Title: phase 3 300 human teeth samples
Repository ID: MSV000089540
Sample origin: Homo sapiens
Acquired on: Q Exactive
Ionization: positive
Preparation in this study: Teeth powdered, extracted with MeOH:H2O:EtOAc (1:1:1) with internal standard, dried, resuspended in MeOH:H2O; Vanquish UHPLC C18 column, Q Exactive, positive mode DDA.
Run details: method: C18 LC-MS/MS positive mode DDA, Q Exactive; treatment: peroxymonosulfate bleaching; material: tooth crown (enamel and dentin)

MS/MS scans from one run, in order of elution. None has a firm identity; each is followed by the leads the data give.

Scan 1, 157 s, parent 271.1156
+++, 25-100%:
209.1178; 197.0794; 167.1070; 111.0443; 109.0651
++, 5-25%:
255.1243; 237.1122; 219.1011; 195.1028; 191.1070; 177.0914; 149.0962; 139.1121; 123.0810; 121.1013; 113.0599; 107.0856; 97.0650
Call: Ion C11H20NaO6+, likely [M+Na]+ of C11H20O6; structure open. Another ion of the same compound would help confirm this.
Fragment ions: 97.0650 C6H9O+; 107.0856 C8H11+; 109.0651 C7H9O+; 111.0443 C6H7O2+; 113.0599 C6H9O2+; 121.1013 C9H13+; 139.1121 C9H15O+; 149.0962 C10H13O+; 167.1070 C10H15O2+; 177.0914 C11H13O2+ (H7NaO4 lost); 195.1028 C11H15O3+ (H5NaO3 lost); 197.0794 C8H14NaO4+ (C3H6O2 lost)

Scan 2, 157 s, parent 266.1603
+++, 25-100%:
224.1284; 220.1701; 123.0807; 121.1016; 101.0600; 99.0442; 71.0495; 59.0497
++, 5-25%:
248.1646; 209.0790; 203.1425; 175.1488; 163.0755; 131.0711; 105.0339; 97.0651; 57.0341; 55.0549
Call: Ion C11H24NO6+, likely [M+NH4]+ of C11H20O6; structure open.
Fragment ions: 55.0549 C4H7+; 57.0341 C3H5O+; 59.0497 C3H7O+; 71.0495 C4H7O+; 97.0651 C6H9O+; 99.0442 C5H7O2+; 101.0600 C5H9O2+; 105.0339 C7H5O+; 121.1016 C9H13+; 131.0711 C6H11O3+; 163.0755 C10H11O2+

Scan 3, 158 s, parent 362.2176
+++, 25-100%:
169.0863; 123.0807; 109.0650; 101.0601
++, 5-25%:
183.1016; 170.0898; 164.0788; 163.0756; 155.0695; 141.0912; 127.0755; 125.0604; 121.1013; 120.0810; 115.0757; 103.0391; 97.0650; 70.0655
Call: Ion C17H32NO7+, likely [M+NH4]+ of C17H28O7; structure open.
Fragment ions: 97.0650 C6H9O+; 101.0601 C5H9O2+; 103.0391 C4H7O3+; 109.0650 C7H9O+; 115.0757 C6H11O2+; 121.1013 C9H13+; 125.0604 C7H9O2+; 127.0755 C7H11O2+; 141.0912 C8H13O2+; 163.0756 C10H11O2+; 169.0863 C9H13O3+; 183.1016 C10H15O3+

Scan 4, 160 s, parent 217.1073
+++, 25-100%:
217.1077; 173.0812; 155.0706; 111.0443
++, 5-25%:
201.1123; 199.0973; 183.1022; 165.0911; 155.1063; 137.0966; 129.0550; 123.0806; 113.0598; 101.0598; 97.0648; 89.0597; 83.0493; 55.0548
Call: Tentatively Lactone G (AA-DEG), O=C1CCCCC(=O)OCCOCCO1 (C10H16O5, [M+H]+).
Possible structures for C10H16O5 [M+H]+ (probability): Lactone G (AA-DEG), O=C1CCCCC(=O)OCCOCCO1 (0.60); none of these (0.40)
Fragment ions: 55.0548 C4H7+; 83.0493 C5H7O+; 89.0597 C4H9O2+; 97.0648 C6H9O+; 101.0598 C5H9O2+; 111.0443 C6H7O2+; 113.0598 C6H9O2+; 129.0550 C6H9O3+ (C4H8O2 lost); 137.0966 C9H13O+ (CH4O4 lost); 155.0706 C8H11O3+ (C2H6O2 lost); 155.1063 C9H15O2+ (CH2O3 lost); 173.0812 C8H13O4+ (C2H4O lost); 199.0973 C10H15O4+ (H2O lost); 217.1077 C10H17O5+ precursor

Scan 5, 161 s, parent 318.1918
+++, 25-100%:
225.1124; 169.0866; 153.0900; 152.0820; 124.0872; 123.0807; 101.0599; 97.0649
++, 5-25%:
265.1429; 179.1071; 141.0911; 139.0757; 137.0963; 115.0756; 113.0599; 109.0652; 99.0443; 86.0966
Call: Ion C15H28NO6+, likely [M+NH4]+ of C15H24O6; structure open. This scan alone may not settle the call.
Fragment ions: 97.0649 C6H9O+; 99.0443 C5H7O2+; 101.0599 C5H9O2+; 109.0652 C7H9O+; 113.0599 C6H9O2+; 115.0756 C6H11O2+; 137.0963 C9H13O+; 139.0757 C8H11O2+; 141.0911 C8H13O2+; 169.0866 C9H13O3+; 225.1124 C12H17O4+ (C3H11NO2 lost); 265.1429 C15H21O4+ (2 H2O + NH3 lost)

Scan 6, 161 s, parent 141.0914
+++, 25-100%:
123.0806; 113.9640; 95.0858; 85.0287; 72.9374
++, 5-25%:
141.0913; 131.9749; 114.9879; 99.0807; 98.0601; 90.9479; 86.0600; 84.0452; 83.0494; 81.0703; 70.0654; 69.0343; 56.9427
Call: Ion C8H13O2+, likely [M+H]+ of C8H12O2; structure open.

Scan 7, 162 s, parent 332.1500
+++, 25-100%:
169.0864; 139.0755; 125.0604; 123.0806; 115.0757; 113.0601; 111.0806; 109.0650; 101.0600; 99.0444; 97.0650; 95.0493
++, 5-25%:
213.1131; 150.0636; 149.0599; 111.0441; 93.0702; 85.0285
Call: Ion formula probably C18H22NO5+. The call may need more than this one scan.
Possible structures for C18H18O5 [M+NH4]+ (probability): Diethylene glycol dibenzoate, O=C(OCCOCCOC(=O)c1ccccc1)c1ccccc1 (0.37); none of these (0.63)
Fragment ions: 85.0285 C4H5O2+; 93.0702 C7H9+; 95.0493 C6H7O+; 97.0650 C6H9O+; 99.0444 C5H7O2+; 101.0600 C5H9O2+; 109.0650 C7H9O+; 111.0441 C6H7O2+; 111.0806 C7H11O+; 113.0601 C6H9O2+; 115.0757 C6H11O2+; 125.0604 C7H9O2+; 139.0755 C8H11O2+; 149.0599 C9H9O2+; 169.0864 C9H13O3+; 213.1131 C11H17O4+

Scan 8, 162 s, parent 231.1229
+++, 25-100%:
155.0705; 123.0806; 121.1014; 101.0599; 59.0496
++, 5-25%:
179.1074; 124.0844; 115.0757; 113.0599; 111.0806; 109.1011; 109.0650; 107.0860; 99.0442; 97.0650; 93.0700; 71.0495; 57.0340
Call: Ion C11H19O5+, likely [M+H]+ of C11H18O5; structure open.
Fragment ions: 57.0340 C3H5O+; 59.0496 C3H7O+; 71.0495 C4H7O+; 93.0700 C7H9+; 97.0650 C6H9O+; 99.0442 C5H7O2+; 101.0599 C5H9O2+; 107.0860 C8H11+; 109.0650 C7H9O+; 109.1011 C8H13+; 111.0806 C7H11O+; 113.0599 C6H9O2+; 115.0757 C6H11O2+; 121.1014 C9H13+; 155.0705 C8H11O3+ (C3H8O2 lost)

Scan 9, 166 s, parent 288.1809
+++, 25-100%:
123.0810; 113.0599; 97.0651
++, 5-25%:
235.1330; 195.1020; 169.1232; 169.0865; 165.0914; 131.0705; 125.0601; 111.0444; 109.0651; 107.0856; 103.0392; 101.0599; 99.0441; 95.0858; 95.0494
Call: Ion C14H26NO5+, likely [M+NH4]+ of C14H22O5; structure open.
Fragment ions: 95.0494 C6H7O+; 95.0858 C7H11+; 97.0651 C6H9O+; 99.0441 C5H7O2+; 101.0599 C5H9O2+; 103.0392 C4H7O3+; 107.0856 C8H11+; 109.0651 C7H9O+; 111.0444 C6H7O2+; 113.0599 C6H9O2+; 125.0601 C7H9O2+; 131.0705 C6H11O3+; 169.0865 C9H13O3+; 169.1232 C10H17O2+; 195.1020 C11H15O3+ (C3H11NO2 lost); 235.1330 C14H19O3+ (2 H2O + NH3 lost)

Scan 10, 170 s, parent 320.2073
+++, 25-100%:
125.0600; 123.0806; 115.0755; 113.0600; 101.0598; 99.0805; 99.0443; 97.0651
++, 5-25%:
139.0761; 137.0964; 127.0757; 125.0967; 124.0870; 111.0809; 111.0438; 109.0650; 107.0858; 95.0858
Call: Ion formula probably C15H30NO6+.
Fragment ions: 95.0858 C7H11+; 97.0651 C6H9O+; 99.0443 C5H7O2+; 99.0805 C6H11O+; 101.0598 C5H9O2+; 107.0858 C8H11+; 109.0650 C7H9O+; 111.0438 C6H7O2+; 111.0809 C7H11O+; 113.0600 C6H9O2+; 115.0755 C6H11O2+; 125.0600 C7H9O2+; 125.0967 C8H13O+; 127.0757 C7H11O2+; 137.0964 C9H13O+; 139.0761 C8H11O2+

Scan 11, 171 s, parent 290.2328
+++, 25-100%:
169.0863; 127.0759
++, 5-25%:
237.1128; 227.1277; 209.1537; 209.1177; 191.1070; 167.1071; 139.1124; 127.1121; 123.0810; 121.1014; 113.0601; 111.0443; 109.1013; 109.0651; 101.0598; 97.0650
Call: Ion formula probably C15H32NO4+.
Fragment ions: 97.0650 C6H9O+; 101.0598 C5H9O2+; 109.0651 C7H9O+; 109.1013 C8H13+; 111.0443 C6H7O2+; 113.0601 C6H9O2+; 121.1014 C9H13+; 127.0759 C7H11O2+; 127.1121 C8H15O+; 139.1124 C9H15O+; 209.1537 C13H21O2+ (C2H11NO2 lost)

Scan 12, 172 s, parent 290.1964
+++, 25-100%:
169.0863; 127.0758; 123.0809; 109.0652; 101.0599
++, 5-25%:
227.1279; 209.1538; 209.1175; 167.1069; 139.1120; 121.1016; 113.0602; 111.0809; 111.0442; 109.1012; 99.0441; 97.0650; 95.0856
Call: Ion formula probably C14H28NO5+.
Fragment ions: 95.0856 C7H11+; 97.0650 C6H9O+; 99.0441 C5H7O2+; 101.0599 C5H9O2+; 109.0652 C7H9O+; 109.1012 C8H13+; 111.0442 C6H7O2+; 111.0809 C7H11O+; 113.0602 C6H9O2+; 121.1016 C9H13+; 127.0758 C7H11O2+; 139.1120 C9H15O+; 209.1175 C12H17O3+ (C2H11NO2 lost); 209.1538 C13H21O2+ (CH7NO3 lost); 227.1279 C12H19O4+ (C2H9NO lost)

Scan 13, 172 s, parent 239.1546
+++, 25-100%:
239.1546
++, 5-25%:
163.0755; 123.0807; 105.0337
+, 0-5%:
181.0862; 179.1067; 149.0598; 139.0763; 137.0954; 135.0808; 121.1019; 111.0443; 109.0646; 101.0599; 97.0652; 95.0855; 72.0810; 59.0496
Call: Ion formula C16H19N2+; adduct and structure open. Another ion of the same compound would help confirm this.

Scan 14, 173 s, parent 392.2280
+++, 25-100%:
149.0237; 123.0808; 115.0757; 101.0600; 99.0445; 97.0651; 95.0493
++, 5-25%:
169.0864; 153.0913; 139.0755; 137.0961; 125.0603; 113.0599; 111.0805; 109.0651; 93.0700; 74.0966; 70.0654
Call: Ion C18H34NO8+, likely [M+NH4]+ of C18H30O8; structure open.
Fragment ions: 93.0700 C7H9+; 95.0493 C6H7O+; 97.0651 C6H9O+; 99.0445 C5H7O2+; 101.0600 C5H9O2+; 109.0651 C7H9O+; 111.0805 C7H11O+; 113.0599 C6H9O2+; 115.0757 C6H11O2+; 125.0603 C7H9O2+; 137.0961 C9H13O+; 139.0755 C8H11O2+; 149.0237 C8H5O3+; 153.0913 C9H13O2+; 169.0864 C9H13O3+

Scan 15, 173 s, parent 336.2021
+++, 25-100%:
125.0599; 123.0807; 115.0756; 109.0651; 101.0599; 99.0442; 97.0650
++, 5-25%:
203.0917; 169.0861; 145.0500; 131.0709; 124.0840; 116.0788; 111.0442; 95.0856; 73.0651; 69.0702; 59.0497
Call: Ion C15H30NO7+, likely [M+NH4]+ of C15H26O7; structure open.
Fragment ions: 59.0497 C3H7O+; 69.0702 C5H9+; 73.0651 C4H9O+; 95.0856 C7H11+; 97.0650 C6H9O+; 99.0442 C5H7O2+; 101.0599 C5H9O2+; 109.0651 C7H9O+; 111.0442 C6H7O2+; 115.0756 C6H11O2+; 125.0599 C7H9O2+; 131.0709 C6H11O3+; 145.0500 C6H9O4+; 169.0861 C9H13O3+; 203.0917 C9H15O5+

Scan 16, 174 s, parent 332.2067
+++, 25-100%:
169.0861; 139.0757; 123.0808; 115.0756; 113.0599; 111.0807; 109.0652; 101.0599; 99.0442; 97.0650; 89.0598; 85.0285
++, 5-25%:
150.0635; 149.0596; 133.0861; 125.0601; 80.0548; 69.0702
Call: Ion C16H30NO6+, likely [M+NH4]+ of C16H26O6; structure open.
Fragment ions: 69.0702 C5H9+; 85.0285 C4H5O2+; 89.0598 C4H9O2+; 97.0650 C6H9O+; 99.0442 C5H7O2+; 101.0599 C5H9O2+; 109.0652 C7H9O+; 111.0807 C7H11O+; 113.0599 C6H9O2+; 115.0756 C6H11O2+; 125.0601 C7H9O2+; 133.0861 C6H13O3+; 139.0757 C8H11O2+; 149.0596 C9H9O2+; 169.0861 C9H13O3+

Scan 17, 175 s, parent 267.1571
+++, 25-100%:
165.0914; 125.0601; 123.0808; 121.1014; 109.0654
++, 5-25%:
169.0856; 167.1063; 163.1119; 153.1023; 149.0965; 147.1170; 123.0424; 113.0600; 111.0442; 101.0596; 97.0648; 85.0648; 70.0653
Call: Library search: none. Formula: undetermined. By mass alone: 113.0600 C6H9O2+, 85.0648 C5H9O+, 70.0653 C4H8N+.

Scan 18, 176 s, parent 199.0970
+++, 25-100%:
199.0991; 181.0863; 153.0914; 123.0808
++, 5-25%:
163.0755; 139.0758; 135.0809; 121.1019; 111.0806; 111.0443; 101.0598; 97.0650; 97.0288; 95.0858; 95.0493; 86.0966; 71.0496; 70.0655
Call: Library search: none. Formula: undetermined. Neutral losses: H2O to 181.0863, 2 H2O to 163.0755, CH2O2 to 153.0914, C2H4O2 to 139.0758. By mass alone: 135.0809 C9H11O+, 121.1019 C9H13+, 111.0806 C7H11O+, 111.0443 C6H7O2+, 101.0598 C5H9O2+, 97.0650 C6H9O+, 97.0288 C5H5O2+, 95.0858 C7H11+, 95.0493 C6H7O+, 71.0496 C4H7O+, 70.0655 C4H8N+.

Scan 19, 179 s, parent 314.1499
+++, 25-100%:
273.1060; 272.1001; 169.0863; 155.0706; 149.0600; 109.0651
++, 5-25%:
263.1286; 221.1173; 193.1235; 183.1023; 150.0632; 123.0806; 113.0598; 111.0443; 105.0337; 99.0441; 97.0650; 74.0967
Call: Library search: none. Formula: undetermined. By mass alone: 155.0706 C8H11O3+, 113.0598 C6H9O2+, 111.0443 C6H7O2+, 109.0651 C7H9O+, 99.0441 C5H7O2+, 97.0650 C6H9O+, 74.0967 C4H12N+.

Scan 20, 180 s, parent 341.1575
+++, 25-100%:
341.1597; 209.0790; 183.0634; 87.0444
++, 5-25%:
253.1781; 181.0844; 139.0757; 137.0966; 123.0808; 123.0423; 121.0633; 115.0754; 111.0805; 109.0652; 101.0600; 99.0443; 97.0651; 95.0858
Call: Ion C15H26NaO7+, likely [M+Na]+ of C15H26O7; structure open. This scan alone may not settle the call.
Fragment ions: 87.0444 C4H7O2+; 95.0858 C7H11+; 97.0651 C6H9O+; 99.0443 C5H7O2+; 101.0600 C5H9O2+; 109.0652 C7H9O+; 111.0805 C7H11O+; 115.0754 C6H11O2+; 121.0633 C6H10NaO+; 123.0423 C5H8NaO2+; 137.0966 C9H13O+; 139.0757 C8H11O2+; 181.0844 C8H14NaO3+; 183.0634 C7H12NaO4+; 209.0790 C9H14NaO4+; 253.1781 C13H26NaO3+ (C2O4 lost); 341.1597 C15H26NaO7+ precursor

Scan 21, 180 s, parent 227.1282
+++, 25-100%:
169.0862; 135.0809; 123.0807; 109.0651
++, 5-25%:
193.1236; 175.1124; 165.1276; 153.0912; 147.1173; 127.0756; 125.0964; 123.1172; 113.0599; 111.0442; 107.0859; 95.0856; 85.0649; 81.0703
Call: Ion C12H19O4+, likely [M+H]+ of C12H18O4; structure open.
Fragment ions: 81.0703 C6H9+; 85.0649 C5H9O+; 95.0856 C7H11+; 107.0859 C8H11+; 109.0651 C7H9O+; 111.0442 C6H7O2+; 113.0599 C6H9O2+; 123.1172 C9H15+; 125.0964 C8H13O+; 127.0756 C7H11O2+; 135.0809 C9H11O+ (C3H8O3 lost); 147.1173 C11H15+ (CH4O4 lost); 153.0912 C9H13O2+ (C3H6O2 lost); 165.1276 C11H17O+ (CH2O3 lost); 169.0862 C9H13O3+ (C3H6O lost)

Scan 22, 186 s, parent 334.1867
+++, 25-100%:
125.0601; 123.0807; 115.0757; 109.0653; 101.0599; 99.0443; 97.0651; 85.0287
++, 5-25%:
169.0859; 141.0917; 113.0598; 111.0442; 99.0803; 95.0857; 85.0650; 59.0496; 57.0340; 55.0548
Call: Ion C15H28NO7+, likely [M+NH4]+ of C15H24O7; structure open.
Fragment ions: 55.0548 C4H7+; 57.0340 C3H5O+; 59.0496 C3H7O+; 85.0287 C4H5O2+; 85.0650 C5H9O+; 95.0857 C7H11+; 97.0651 C6H9O+; 99.0443 C5H7O2+; 99.0803 C6H11O+; 101.0599 C5H9O2+; 109.0653 C7H9O+; 111.0442 C6H7O2+; 113.0598 C6H9O2+; 115.0757 C6H11O2+; 125.0601 C7H9O2+; 141.0917 C8H13O2+; 169.0859 C9H13O3+

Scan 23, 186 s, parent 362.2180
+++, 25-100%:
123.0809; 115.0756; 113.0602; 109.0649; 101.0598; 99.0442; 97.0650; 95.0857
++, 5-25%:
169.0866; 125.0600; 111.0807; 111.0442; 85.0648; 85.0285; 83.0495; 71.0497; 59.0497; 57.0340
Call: Ion C17H32NO7+, likely [M+NH4]+ of C17H28O7; structure open.
Fragment ions: 57.0340 C3H5O+; 59.0497 C3H7O+; 71.0497 C4H7O+; 83.0495 C5H7O+; 85.0285 C4H5O2+; 85.0648 C5H9O+; 95.0857 C7H11+; 97.0650 C6H9O+; 99.0442 C5H7O2+; 101.0598 C5H9O2+; 109.0649 C7H9O+; 111.0442 C6H7O2+; 111.0807 C7H11O+; 113.0602 C6H9O2+; 115.0756 C6H11O2+; 125.0600 C7H9O2+; 169.0866 C9H13O3+

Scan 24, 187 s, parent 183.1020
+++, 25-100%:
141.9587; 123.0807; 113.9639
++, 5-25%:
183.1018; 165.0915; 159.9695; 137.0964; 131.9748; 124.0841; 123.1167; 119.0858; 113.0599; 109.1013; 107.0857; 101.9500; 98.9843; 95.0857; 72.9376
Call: Ion C10H15O3+, likely [M+H]+ of C10H14O3; structure open. Much of the strong signal is not assigned to this ion.

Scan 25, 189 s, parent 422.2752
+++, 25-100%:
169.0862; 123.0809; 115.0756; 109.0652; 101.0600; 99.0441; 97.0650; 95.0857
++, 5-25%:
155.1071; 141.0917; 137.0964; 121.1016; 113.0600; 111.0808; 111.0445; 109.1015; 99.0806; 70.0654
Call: Ion C20H40NO8+, likely [M+NH4]+ of C20H36O8; structure open.
Fragment ions: 95.0857 C7H11+; 97.0650 C6H9O+; 99.0441 C5H7O2+; 99.0806 C6H11O+; 101.0600 C5H9O2+; 109.0652 C7H9O+; 109.1015 C8H13+; 111.0445 C6H7O2+; 111.0808 C7H11O+; 113.0600 C6H9O2+; 115.0756 C6H11O2+; 121.1016 C9H13+; 137.0964 C9H13O+; 141.0917 C8H13O2+; 155.1071 C9H15O2+; 169.0862 C9H13O3+
